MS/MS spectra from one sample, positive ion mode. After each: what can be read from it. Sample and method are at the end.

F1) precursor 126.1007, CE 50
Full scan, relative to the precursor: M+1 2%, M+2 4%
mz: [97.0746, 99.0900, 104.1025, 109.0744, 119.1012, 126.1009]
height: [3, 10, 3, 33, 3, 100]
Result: Neutral losses: NH3 to 109.0744, HCN to 99.0900. tR 4.7 min.

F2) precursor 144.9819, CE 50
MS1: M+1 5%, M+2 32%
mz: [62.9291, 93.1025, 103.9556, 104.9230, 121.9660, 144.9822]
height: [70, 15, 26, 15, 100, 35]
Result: Reads as inorganic or metal-containing ion. Confidence 0.65. tR 4.6 min.

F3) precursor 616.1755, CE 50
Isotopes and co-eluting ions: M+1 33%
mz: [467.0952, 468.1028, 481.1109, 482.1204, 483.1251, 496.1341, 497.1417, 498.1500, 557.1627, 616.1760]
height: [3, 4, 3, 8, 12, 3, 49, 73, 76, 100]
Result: Ranked ion formulas (unconfirmed): C28H30N3O13+ (90% of fragment height). tR 4.7 min.

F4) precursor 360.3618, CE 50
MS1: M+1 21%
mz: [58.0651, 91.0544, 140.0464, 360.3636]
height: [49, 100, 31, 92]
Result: [M]+ of C25H46N; probably Cetalkonium, CCCCCCCCCCCCCCCC[N+](C)(C)Cc1ccccc1 or a near isomer. Class: Benzene and substituted derivatives. Confidence 0.76. tR 4.8 min.
Structure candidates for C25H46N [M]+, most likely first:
- Cetalkonium, CCCCCCCCCCCCCCCC[N+](C)(C)Cc1ccccc1 (0.76)
- other (0.24)
Peaks:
- 58.0651: C3H8N+
- 91.0544: C7H7+
- 360.3636: C25H46N+ (precursor)

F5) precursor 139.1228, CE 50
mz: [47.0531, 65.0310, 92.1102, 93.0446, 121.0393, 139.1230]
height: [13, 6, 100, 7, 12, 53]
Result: Ion formula C8H15N2+; adduct and structure open. This scan alone may not settle the call. Much of the strong signal is not assigned to this ion. The spectrum may be mixed. tR 4.7 min.

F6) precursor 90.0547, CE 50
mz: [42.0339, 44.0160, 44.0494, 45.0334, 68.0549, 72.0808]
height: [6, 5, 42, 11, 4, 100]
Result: Tentatively beta-Alanine, NCCC(=O)O (C3H7NO2, [M+H]+). The spectrum may be mixed. tR 4.7 min.

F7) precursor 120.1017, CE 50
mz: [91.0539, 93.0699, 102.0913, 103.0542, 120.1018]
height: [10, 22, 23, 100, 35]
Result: Tentative composition C5H14NO2+. This scan alone may not settle the call. The spectrum may be mixed. tR 4.7 min.

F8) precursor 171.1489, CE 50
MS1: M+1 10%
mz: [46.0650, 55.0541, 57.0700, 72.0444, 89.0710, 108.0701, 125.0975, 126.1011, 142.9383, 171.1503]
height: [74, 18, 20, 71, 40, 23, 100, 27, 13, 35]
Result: Ion C9H19N2O+, likely [M+H]+ of C9H18N2O; structure open. Class: Organic carbonic acids and derivatives. Confidence 0.98. tR 4.7 min.
Structure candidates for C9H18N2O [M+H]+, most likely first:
- 3-Cyclohexyl-1,1-dimethylurea, CN(C)C(=O)NC1CCCCC1 (0.34)
- other (0.66)
Peaks:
- 46.0650: C2H8N+
- 55.0541: C4H7+
- 57.0700: C4H9+
- 72.0444: C3H6NO+
- 89.0710: C3H9N2O+
- 171.1503: C9H19N2O+ (precursor)

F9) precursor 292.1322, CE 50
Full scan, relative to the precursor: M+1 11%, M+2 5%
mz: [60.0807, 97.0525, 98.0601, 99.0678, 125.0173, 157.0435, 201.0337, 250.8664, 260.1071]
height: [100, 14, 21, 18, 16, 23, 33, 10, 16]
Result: Ranked ion formulas (unconfirmed): C19H18NO2+ (60% of fragment height). Neutral losses: CH4O to 260.1071. Low-mass fragments fit 98.0601 C5H8NO+, 60.0807 C3H10N+. tR 4.7 min.

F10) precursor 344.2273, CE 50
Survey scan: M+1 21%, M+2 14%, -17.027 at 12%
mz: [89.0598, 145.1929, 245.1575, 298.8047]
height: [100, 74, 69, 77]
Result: Tentatively heptaethylene glycol, OCCOCCOCCOCCOCCOCCOCCO (C14H30O8, [M+NH4]+). tR 4.6 min.

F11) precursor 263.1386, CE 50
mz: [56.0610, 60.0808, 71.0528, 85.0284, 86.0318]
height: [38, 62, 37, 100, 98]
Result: Tentative composition C14H19N2O3+. The spectrum may be mixed. tR 4.7 min.

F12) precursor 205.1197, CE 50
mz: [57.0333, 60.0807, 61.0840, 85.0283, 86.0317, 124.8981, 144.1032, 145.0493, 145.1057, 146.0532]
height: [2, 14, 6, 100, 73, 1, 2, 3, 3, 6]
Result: Low-mass fragments fit 85.0283 C4H5O2+, 60.0807 C3H10N+. The spectrum may be mixed. tR 4.6 min.

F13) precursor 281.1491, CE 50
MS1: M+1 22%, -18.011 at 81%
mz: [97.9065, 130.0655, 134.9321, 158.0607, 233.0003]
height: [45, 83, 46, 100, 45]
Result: Tentative composition C14H21N2O4+. Another ion of the same compound would help confirm this. Much of the strong signal is not assigned to this ion. tR 4.7 min.

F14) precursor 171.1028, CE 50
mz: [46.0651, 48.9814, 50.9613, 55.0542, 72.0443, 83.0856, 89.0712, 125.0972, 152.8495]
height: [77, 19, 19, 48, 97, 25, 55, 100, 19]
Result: Neutral losses: CH2O2 to 125.0972. Low-mass fragments fit 83.0856 C6H11+, 55.0542 C4H7+. The spectrum may be mixed. tR 4.7 min.

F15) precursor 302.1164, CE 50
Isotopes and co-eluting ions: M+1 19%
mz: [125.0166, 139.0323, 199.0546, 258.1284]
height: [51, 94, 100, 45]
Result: Ion C12H20N3O4S+, likely [M+H]+ of C12H19N3O4S; structure open. Class: Carboxylic acids and derivatives. This scan alone may not settle the call. Confidence 0.70. tR 4.6 min.
Structure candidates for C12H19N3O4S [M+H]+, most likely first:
- COC(=O)CSc1ncc(CC(C(=O)[O-])[N+](C)(C)C)[nH]1 (in silico) (0.14)
- other (0.86)
Peaks:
- 125.0166: C5H5N2S+
- 139.0323: C6H7N2S+

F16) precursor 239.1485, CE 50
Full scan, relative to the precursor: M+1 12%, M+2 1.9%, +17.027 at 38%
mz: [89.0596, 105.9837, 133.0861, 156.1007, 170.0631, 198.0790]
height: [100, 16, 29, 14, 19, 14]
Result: Tentatively pentaethylene glycol, OCCOCCOCCOCCOCCO (C10H22O6, [M+H]+). Confidence 0.57. tR 4.7 min.
Structure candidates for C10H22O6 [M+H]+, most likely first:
- pentaethylene glycol, OCCOCCOCCOCCOCCO (0.57)
- other (0.43)
Peaks:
- 89.0596: C4H9O2+
- 133.0861: C6H13O3+

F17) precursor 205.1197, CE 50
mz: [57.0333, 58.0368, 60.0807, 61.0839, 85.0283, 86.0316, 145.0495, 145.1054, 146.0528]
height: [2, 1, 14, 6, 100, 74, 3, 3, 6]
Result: Low-mass fragments fit 85.0283 C4H5O2+, 60.0807 C3H10N+. The spectrum may be mixed. tR 4.7 min.

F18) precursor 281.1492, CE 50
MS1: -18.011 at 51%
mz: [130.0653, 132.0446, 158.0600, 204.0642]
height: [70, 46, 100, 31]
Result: Tentative composition C14H21N2O4+. Another ion of the same compound would help confirm this. tR 4.8 min.

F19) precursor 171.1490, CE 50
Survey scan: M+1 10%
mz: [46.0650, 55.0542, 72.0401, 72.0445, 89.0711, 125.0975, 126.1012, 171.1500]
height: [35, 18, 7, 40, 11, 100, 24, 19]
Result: Ion C9H19N2O+, likely [M+H]+ of C9H18N2O; structure open. tR 4.7 min.

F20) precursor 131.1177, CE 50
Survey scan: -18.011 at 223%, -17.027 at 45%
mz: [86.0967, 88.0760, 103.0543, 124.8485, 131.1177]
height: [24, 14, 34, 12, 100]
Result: Ion C6H15N2O+, likely [M+H]+ of C6H14N2O; structure open. tR 4.7 min.

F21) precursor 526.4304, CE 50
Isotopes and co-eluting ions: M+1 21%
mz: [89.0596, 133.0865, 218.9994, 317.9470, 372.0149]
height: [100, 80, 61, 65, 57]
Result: Tentative composition C27H60NO8+. tR 4.7 min.

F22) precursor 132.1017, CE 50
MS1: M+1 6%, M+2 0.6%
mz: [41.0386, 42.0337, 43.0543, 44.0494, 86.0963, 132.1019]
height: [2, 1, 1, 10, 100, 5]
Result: [M+H]+ of C6H13NO2; probably Leucine, CC(C)CC(N)C(=O)O or a near isomer. Class: Carboxylic acids and derivatives. Confidence 0.82. tR 4.7 min.
Structure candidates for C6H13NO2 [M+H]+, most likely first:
- Leucine, CC(C)CC(N)C(=O)O (0.82)
- other (0.18)
Peaks:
- 44.0494: C2H6N+
- 86.0963: C5H12N+
- 132.1019: C6H14NO2+ (precursor)

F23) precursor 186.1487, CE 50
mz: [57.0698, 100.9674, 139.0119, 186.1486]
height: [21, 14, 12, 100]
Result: Tentative composition C10H20NO2+. The spectrum may be mixed. tR 4.7 min.

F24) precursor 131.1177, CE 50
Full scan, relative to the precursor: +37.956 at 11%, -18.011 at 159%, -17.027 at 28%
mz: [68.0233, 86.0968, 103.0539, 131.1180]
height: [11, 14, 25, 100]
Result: Tentative composition C6H15N2O+. tR 4.6 min.

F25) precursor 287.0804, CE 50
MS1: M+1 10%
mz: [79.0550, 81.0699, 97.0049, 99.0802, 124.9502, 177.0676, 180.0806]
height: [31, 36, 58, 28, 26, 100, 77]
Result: Tentative composition C9H21O6P2+. Confidence 0.70. tR 4.7 min.
Structure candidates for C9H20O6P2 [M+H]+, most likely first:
- CCC1(COP(C)(=O)OC)COP(C)(=O)OC1 (0.37)
- other (0.63)
Peaks:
- 79.0550: C6H7+
- 81.0699: C6H9+
- 97.0049: CH6O3P+
- 99.0802: C6H11O+
- 177.0676: C7H14O3P+

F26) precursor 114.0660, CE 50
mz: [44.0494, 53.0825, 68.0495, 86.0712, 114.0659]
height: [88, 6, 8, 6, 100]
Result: Likely Creatinine, CN1CC(=O)NC1=N (C4H7N3O, [M+H]+). Confidence 0.85. tR 4.7 min.
Structure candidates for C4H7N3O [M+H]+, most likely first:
- Creatinine, CN1CC(=O)NC1=N (0.85)
- other (0.15)
Peaks:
- 44.0494: C2H6N+
- 86.0712: C3H8N3+
- 114.0659: C4H8N3O+ (precursor)

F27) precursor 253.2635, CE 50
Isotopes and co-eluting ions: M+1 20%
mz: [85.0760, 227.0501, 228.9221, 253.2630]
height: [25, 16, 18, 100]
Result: Ion formula C16H33N2+; adduct and structure open. This scan alone may not settle the call. tR 4.6 min.

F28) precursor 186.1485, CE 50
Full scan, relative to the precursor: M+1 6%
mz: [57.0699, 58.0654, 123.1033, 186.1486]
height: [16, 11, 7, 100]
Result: Ion C10H20NO2+, likely [M+H]+ of C10H19NO2; structure open. Confidence 0.72. tR 4.7 min.
Peaks:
- 57.0699: C4H9+
- 58.0654: C3H8N+
- 186.1486: C10H20NO2+ (precursor)

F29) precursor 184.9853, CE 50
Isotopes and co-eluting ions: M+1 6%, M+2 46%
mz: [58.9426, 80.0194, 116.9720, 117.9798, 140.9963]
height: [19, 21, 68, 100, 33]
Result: Reads as inorganic or metal-containing ion. Confidence 0.65. tR 4.7 min.

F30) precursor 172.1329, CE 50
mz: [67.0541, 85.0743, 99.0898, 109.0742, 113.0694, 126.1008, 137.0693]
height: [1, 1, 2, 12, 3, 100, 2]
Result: Ion formula C9H18NO2+; adduct and structure open. This scan alone may not settle the call. Much of the strong signal is not assigned to this ion. The spectrum may be mixed. tR 4.7 min.

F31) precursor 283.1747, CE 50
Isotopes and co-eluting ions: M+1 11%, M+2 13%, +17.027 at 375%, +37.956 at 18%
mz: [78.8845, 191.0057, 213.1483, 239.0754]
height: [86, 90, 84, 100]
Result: Tentative composition C12H27O7+. This scan alone may not settle the call. Much of the strong signal is not assigned to this ion. tR 4.7 min.

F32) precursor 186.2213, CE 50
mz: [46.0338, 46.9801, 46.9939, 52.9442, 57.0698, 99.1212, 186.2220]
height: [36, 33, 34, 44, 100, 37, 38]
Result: Ion formula C12H28N+; adduct and structure open. The spectrum may be mixed. tR 4.7 min.

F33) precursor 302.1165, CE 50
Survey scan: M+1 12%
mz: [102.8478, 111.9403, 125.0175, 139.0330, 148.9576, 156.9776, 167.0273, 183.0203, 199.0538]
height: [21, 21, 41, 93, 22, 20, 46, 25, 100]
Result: Ion C12H20N3O4S+, likely [M+H]+ of C12H19N3O4S; structure open. Class: Carboxylic acids and derivatives. This scan alone may not settle the call. Confidence 0.70. tR 4.7 min.
Structure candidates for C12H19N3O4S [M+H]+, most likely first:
- COC(=O)CSc1ncc(CC(C(=O)[O-])[N+](C)(C)C)[nH]1 (in silico) (0.14)
- other (0.86)
Peaks:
- 125.0175: C5H5N2S+
- 139.0330: C6H7N2S+
- 167.0273: C7H7N2OS+
- 199.0538: C8H11N2O2S+

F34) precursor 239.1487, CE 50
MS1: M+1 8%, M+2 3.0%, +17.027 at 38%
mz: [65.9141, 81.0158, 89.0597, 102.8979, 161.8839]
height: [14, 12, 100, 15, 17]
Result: Tentatively pentaethylene glycol, OCCOCCOCCOCCOCCO (C10H22O6, [M+H]+). Confidence 0.52. tR 4.7 min.
Structure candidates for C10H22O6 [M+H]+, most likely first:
- pentaethylene glycol, OCCOCCOCCOCCOCCO (0.52)
- other (0.48)
Peaks:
- 89.0597: C4H9O2+

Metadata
Sample origin: Homo sapiens (uninfected)
Acquired on: Thermo Orbitrap Exploris 240
Sample metadata: material: red blood cells; time: 8 h; health: uninfected; treatment: vehicle (DMSO); chromatography: HILIC; Atlantis Premier BEH Z-HILIC (100 x 2.1mm, 1.7um)
Study: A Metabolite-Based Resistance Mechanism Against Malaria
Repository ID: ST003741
